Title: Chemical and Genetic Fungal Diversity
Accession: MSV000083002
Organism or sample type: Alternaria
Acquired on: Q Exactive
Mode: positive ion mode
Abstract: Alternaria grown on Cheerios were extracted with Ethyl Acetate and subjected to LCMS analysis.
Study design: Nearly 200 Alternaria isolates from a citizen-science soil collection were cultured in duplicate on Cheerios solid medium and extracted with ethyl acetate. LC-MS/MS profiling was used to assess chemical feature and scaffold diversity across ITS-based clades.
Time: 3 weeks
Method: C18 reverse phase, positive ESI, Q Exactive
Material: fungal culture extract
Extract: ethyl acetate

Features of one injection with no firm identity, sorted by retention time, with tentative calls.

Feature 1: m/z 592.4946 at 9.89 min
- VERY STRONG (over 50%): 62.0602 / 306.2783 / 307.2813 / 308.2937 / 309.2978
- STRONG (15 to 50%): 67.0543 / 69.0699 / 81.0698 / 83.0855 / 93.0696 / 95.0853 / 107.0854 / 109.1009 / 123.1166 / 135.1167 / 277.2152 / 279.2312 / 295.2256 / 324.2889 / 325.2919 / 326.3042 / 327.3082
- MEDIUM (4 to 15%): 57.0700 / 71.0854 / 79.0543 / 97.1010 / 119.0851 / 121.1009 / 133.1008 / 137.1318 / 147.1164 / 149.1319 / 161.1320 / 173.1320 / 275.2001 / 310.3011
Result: Tentative composition C36H66NO5+. A better scan would help confirm this.
Peaks:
  326.3042: C20H40NO2+
  324.2889: C20H38NO2+
  308.2937: C20H38NO+
  306.2783: C20H36NO+
  295.2256: C18H31O3+
  279.2312: C18H31O2+
  277.2152: C18H29O2+
  275.2001: C18H27O2+
  173.1320: C13H17+
  161.1320: C12H17+
  149.1319: C11H17+
  147.1164: C11H15+
  137.1318: C10H17+
  135.1167: C10H15+
  133.1008: C10H13+
  123.1166: C9H15+
  121.1009: C9H13+
  119.0851: C9H11+
  109.1009: C8H13+
  107.0854: C8H11+
  97.1010: C7H13+
  95.0853: C7H11+
  93.0696: C7H9+
  83.0855: C6H11+
  81.0698: C6H9+
  79.0543: C6H7+
  71.0854: C5H11+
  69.0699: C5H9+
  67.0543: C5H7+
  57.0700: C4H9+

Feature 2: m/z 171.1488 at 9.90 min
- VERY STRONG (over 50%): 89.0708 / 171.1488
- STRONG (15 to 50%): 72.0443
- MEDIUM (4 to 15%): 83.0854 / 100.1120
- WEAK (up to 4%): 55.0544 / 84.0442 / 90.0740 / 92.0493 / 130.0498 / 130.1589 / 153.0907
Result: Ion C9H19N2O+, likely [M+H]+ of C9H18N2O; structure open.
Possible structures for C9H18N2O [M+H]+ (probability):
  3-Cyclohexyl-1,1-dimethylurea, CN(C)C(=O)NC1CCCCC1 0.28
  not listed 0.72
Peaks:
  171.1488: precursor
  100.1120: C6H14N+ (C3H5NO lost)
  89.0708: C3H9N2O+ (C6H10 lost)
  83.0854: C6H11+ (C3H8N2O lost)
  72.0443: C3H6NO+ (C6H13N lost)

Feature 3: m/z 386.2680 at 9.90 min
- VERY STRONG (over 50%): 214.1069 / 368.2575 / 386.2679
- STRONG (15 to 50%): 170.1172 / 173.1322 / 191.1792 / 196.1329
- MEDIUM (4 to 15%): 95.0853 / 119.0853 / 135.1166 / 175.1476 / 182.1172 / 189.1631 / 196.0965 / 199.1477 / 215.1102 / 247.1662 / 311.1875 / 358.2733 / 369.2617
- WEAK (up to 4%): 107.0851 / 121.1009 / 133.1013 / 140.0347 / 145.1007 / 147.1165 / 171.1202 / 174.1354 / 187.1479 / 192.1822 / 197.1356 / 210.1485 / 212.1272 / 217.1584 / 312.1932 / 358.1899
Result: Ion C24H36NO3+, likely [M+H]+ of C24H35NO3; structure open.
Peaks:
  386.2679: precursor
  368.2575: C24H34NO2+ (H2O lost)
  358.2733: C23H36NO2+ (CO lost)
  217.1584: C15H21O+ (C9H15NO2 lost)
  199.1477: C15H19+ (C9H17NO3 lost)
  196.1329: C11H18NO2+ (C13H18O lost)
  196.0965: C10H14NO3+ (C14H22 lost)
  191.1792: C14H23+ (C10H13NO3 lost)
  189.1631: C14H21+ (C10H15NO3 lost)
  182.1172: C10H16NO2+
  175.1476: C13H19+
  173.1322: C13H17+
  170.1172: C9H16NO2+
  135.1166: C10H15+
  119.0853: C9H11+
  95.0853: C7H11+

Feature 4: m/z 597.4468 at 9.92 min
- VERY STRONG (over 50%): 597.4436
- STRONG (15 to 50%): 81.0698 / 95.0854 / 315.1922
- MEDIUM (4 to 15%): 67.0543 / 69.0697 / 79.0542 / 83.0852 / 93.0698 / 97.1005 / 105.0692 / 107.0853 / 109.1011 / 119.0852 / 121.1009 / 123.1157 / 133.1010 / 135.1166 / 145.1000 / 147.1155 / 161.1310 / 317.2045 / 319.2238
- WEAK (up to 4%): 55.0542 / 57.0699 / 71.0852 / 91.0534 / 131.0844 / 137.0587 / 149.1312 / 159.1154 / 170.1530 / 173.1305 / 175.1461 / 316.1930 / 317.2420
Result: By mass alone: 135.1166 C10H15+, 133.1010 C10H13+, 121.1009 C9H13+, 119.0852 C9H11+, 109.1011 C8H13+, 107.0853 C8H11+, 105.0692 C8H9+, 97.1005 C7H13+, 95.0854 C7H11+, 93.0698 C7H9+, 83.0852 C6H11+, 81.0698 C6H9+, 79.0542 C6H7+, 71.0852 C5H11+, 69.0697 C5H9+, 67.0543 C5H7+, 57.0699 C4H9+, 55.0542 C4H7+.

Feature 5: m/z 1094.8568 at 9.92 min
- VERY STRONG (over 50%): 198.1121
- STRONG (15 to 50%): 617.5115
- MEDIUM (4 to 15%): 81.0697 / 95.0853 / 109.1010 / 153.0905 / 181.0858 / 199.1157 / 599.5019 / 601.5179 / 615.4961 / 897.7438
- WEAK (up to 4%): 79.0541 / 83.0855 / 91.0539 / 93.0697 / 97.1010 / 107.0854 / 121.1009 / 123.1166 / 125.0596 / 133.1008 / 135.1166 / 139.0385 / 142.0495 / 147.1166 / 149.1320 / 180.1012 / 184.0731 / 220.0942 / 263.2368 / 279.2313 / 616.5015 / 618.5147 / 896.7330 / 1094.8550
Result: By mass alone: 109.1010 C8H13+, 95.0853 C7H11+, 81.0697 C6H9+.

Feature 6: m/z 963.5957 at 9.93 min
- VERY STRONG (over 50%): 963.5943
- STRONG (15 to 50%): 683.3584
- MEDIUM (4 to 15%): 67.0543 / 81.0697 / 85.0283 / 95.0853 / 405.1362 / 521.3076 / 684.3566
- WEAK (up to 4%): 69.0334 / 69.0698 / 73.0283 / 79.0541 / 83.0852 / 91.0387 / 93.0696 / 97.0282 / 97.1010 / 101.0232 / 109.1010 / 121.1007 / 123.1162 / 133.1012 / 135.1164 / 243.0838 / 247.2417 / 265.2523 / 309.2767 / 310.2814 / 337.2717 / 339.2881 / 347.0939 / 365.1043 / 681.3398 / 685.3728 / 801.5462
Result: By mass alone: 135.1164 C10H15+, 123.1162 C9H15+, 121.1007 C9H13+, 109.1010 C8H13+, 97.1010 C7H13+, 97.0282 C5H5O2+, 95.0853 C7H11+, 93.0696 C7H9+, 91.0387 C3H7O3+, 85.0283 C4H5O2+, 83.0852 C6H11+, 81.0697 C6H9+, 73.0283 C3H5O2+, 69.0698 C5H9+, 67.0543 C5H7+.

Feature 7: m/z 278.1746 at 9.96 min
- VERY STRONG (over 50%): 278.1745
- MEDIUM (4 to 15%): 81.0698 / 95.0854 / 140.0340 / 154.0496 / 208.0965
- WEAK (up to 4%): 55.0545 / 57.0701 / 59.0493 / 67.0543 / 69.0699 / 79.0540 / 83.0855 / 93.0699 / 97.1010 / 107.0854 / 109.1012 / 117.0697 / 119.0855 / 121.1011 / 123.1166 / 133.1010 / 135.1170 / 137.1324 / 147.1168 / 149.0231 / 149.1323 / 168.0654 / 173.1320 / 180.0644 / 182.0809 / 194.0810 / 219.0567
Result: Ion C16H24NO3+, likely [M+H]+ of C16H23NO3; structure open.
Possible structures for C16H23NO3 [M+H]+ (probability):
  Cordypyridone B, C=CC1(C)CC(C)CC(C)C1c1c(O)ccn(O)c1=O 0.33
  CC1CC(C)C2c3c(ccn(O)c3=O)OC(C)C2(C)C1 0.16
  C=CCC1CC(C)CC(C)C1c1c(O)ccn(O)c1=O 0.12
  Hypocrellutin A, CC1CC(C)C2c3c(ccn(O)c3=O)OC(C)(C1)C2C 0.10
  not listed 0.29
Peaks:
  278.1745: precursor
  208.0965: C11H14NO3+ (C5H10 lost)
  194.0810: C10H12NO3+ (C6H12 lost)
  182.0809: C9H12NO3+ (C7H12 lost)
  180.0644: C9H10NO3+ (C7H14 lost)
  173.1320: C13H17+ (C3H7NO3 lost)
  168.0654: C8H10NO3+ (C8H14 lost)
  154.0496: C7H8NO3+ (C9H16 lost)
  149.1323: C11H17+ (C5H7NO3 lost)
  149.0231: C8H5O3+ (C8H19N lost)
  147.1168: C11H15+ (C5H9NO3 lost)
  140.0340: C6H6NO3+ (C10H18 lost)
  137.1324: C10H17+ (C6H7NO3 lost)
  135.1170: C10H15+ (C6H9NO3 lost)
  133.1010: C10H13+ (C6H11NO3 lost)
  123.1166: C9H15+ (C7H9NO3 lost)
  121.1011: C9H13+ (C7H11NO3 lost)
  119.0855: C9H11+ (C7H13NO3 lost)
  117.0697: C9H9+ (C7H15NO3 lost)
  109.1012: C8H13+ (C8H11NO3 lost)
  107.0854: C8H11+ (C8H13NO3 lost)
  97.1010: C7H13+ (C9H11NO3 lost)
  95.0854: C7H11+ (C9H13NO3 lost)
  93.0699: C7H9+ (C9H15NO3 lost)
  83.0855: C6H11+ (C10H13NO3 lost)
  81.0698: C6H9+ (C10H15NO3 lost)
  79.0540: C6H7+ (C10H17NO3 lost)
  69.0699: C5H9+
  67.0543: C5H7+
  59.0493: C3H7O+
  57.0701: C4H9+
  55.0545: C4H7+

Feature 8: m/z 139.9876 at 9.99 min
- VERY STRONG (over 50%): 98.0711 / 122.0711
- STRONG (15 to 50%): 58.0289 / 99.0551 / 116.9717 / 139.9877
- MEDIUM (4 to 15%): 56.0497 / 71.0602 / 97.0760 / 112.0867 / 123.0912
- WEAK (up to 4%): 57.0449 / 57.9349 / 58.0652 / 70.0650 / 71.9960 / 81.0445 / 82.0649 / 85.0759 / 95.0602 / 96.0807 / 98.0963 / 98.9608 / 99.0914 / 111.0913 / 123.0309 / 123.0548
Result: No confident match or formula.

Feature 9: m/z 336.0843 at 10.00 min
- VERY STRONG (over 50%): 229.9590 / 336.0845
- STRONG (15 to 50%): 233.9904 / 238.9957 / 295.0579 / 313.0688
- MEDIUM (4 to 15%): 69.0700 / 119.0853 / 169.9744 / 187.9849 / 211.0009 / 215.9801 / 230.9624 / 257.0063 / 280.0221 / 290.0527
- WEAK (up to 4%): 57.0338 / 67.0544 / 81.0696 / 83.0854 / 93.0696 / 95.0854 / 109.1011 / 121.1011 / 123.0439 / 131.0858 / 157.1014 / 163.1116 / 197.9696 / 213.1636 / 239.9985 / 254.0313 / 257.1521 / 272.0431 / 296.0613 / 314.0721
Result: Losses from the precursor: C4H8 to 280.0221. By mass alone: 119.0853 C9H11+.

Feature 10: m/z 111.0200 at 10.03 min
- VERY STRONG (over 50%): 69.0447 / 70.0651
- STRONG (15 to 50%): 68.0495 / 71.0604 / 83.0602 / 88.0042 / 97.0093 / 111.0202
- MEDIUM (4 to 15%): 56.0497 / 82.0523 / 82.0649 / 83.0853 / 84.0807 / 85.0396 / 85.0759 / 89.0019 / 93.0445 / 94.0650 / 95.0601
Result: No confident match or formula.

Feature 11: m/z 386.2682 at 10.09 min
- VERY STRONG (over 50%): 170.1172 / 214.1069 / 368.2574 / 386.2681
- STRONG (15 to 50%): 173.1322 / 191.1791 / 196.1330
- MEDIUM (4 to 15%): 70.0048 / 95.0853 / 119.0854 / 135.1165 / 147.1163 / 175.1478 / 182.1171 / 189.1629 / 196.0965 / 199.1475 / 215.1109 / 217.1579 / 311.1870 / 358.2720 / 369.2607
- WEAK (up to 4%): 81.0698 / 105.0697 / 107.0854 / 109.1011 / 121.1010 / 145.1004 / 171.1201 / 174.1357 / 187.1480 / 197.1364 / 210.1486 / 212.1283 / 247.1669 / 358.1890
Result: Ion C24H36NO3+, likely [M+H]+ of C24H35NO3; structure open.
Peaks:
  386.2681: precursor
  368.2574: C24H34NO2+ (H2O lost)
  217.1579: C15H21O+ (C9H15NO2 lost)
  199.1475: C15H19+ (C9H17NO3 lost)
  196.1330: C11H18NO2+ (C13H18O lost)
  196.0965: C10H14NO3+ (C14H22 lost)
  191.1791: C14H23+ (C10H13NO3 lost)
  189.1629: C14H21+ (C10H15NO3 lost)
  182.1171: C10H16NO2+
  175.1478: C13H19+
  173.1322: C13H17+
  170.1172: C9H16NO2+
  147.1163: C11H15+
  135.1165: C10H15+
  119.0854: C9H11+
  95.0853: C7H11+

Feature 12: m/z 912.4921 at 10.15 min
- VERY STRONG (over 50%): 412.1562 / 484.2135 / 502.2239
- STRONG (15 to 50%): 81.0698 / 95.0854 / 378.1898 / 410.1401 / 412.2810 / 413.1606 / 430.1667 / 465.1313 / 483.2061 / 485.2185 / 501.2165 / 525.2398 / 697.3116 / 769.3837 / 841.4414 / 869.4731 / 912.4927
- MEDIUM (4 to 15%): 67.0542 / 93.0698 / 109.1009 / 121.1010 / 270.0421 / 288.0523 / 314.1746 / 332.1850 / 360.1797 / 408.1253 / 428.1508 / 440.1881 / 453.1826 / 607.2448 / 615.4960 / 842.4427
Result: Tentative composition C46H74NO17+. This ion alone may not settle the call.
Peaks:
  912.4927: precursor
  869.4731: C44H71NO16+•
  841.4414: C42H67NO16+•
  697.3116: C30H51NO17+•
  615.4960: C39H67O5+
  607.2448: C26H41NO15+•
  501.2165: C20H37O14+
  483.2061: C20H35O13+
  465.1313: C29H21O6+
  412.2810: C23H40O6+•
  410.1401: C16H26O12+•
  408.1253: C16H24O12+•
  378.1898: C20H28NO6+
  360.1797: C20H26NO5+
  332.1850: C19H26NO4+
  314.1746: C19H24NO3+
  121.1010: C9H13+
  109.1009: C8H13+
  95.0854: C7H11+
  93.0698: C7H9+
  81.0698: C6H9+
  67.0542: C5H7+

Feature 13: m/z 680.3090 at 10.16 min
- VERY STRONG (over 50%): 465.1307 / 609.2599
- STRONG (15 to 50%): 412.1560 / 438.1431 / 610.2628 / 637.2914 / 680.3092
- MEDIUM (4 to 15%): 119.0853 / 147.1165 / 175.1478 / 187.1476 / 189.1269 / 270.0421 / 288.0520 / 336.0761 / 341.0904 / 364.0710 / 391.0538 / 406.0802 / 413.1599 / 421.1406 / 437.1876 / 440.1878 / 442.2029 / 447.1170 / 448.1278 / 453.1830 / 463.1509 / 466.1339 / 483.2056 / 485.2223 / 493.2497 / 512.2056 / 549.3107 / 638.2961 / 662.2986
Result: By mass alone: 147.1165 C11H15+, 119.0853 C9H11+.

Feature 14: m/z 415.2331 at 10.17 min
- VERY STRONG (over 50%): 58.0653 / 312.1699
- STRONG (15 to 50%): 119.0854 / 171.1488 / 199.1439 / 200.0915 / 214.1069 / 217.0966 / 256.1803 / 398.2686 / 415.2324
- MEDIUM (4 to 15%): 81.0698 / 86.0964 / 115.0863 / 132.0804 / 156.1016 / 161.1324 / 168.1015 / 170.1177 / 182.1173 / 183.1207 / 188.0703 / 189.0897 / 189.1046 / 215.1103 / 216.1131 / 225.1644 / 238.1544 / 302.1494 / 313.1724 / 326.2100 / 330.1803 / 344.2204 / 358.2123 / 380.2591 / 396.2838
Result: [M+H]+ of C22H30N4O4; probably Tentoxin, CC(C)CC1NC(=O)C(C)N(C)C(=O)CNC(=O)C(=Cc2ccccc2)N(C)C1=O or a near isomer.
Possible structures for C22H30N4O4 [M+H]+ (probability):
  Tentoxin, CC(C)CC1NC(=O)C(C)N(C)C(=O)CNC(=O)C(=Cc2ccccc2)N(C)C1=O 0.71
  CC(C)CC1NC(=O)C(=Cc2ccccc2)N(C)C(=O)CNC(=O)C(C)N(C)C1=O 0.03
  not listed 0.26
Peaks:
  415.2324: precursor
  358.2123: C20H28N3O3+ (C2H3NO lost)
  330.1803: C18H24N3O3+ (C4H7NO lost)
  326.2100: C21H28NO2+ (CH3N3O2 lost)
  312.1699: C18H22N3O2+ (C4H9NO2 lost)
  302.1494: C16H20N3O3+ (C6H11NO lost)
  256.1803: C16H22N3+ (C6H9NO4 lost)
  238.1544: C12H20N3O2+ (C10H11NO2 lost)
  217.0966: C12H13N2O2+ (C10H18N2O2 lost)
  214.1069: C10H16NO4+
  200.0915: C9H14NO4+
  199.1439: C10H19N2O2+
  188.0703: C11H10NO2+
  182.1173: C10H16NO2+
  171.1488: C9H19N2O+
  170.1177: C9H16NO2+
  168.1015: C9H14NO2+
  161.1324: C12H17+
  156.1016: C8H14NO2+
  132.0804: C9H10N+
  119.0854: C9H11+
  115.0863: C5H11N2O+
  86.0964: C5H12N+
  81.0698: C6H9+
  58.0653: C3H8N+

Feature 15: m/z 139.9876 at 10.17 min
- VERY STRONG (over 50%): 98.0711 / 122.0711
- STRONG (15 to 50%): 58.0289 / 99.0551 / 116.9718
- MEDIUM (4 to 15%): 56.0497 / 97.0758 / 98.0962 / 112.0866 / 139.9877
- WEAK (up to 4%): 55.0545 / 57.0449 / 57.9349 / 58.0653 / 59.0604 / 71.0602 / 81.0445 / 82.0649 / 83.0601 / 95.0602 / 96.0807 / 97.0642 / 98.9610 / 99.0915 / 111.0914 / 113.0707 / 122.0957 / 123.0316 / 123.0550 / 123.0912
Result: Unassigned.

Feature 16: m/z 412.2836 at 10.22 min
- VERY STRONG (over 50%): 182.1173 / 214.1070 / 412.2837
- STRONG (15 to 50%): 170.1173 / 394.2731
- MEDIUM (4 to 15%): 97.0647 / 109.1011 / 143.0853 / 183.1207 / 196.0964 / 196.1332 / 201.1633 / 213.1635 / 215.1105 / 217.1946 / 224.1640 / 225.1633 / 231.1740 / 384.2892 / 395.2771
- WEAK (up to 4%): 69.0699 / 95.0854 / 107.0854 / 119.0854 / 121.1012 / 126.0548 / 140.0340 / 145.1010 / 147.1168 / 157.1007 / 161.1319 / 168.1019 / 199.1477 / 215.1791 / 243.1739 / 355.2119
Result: Ion formula C26H38NO3+; adduct and structure open.
Peaks:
  412.2837: precursor
  394.2731: C26H36NO2+ (H2O lost)
  384.2892: C25H38NO2+ (CO lost)
  231.1740: C16H23O+ (C10H15NO2 lost)
  225.1633: C17H21+ (C9H17NO3 lost)
  224.1640: C13H22NO2+ (C13H16O lost)
  217.1946: C16H25+ (C10H13NO3 lost)
  213.1635: C16H21+ (C10H17NO3 lost)
  201.1633: C15H21+
  196.1332: C11H18NO2+
  196.0964: C10H14NO3+
  182.1173: C10H16NO2+
  170.1173: C9H16NO2+
  143.0853: C11H11+
  109.1011: C8H13+
  97.0647: C6H9O+
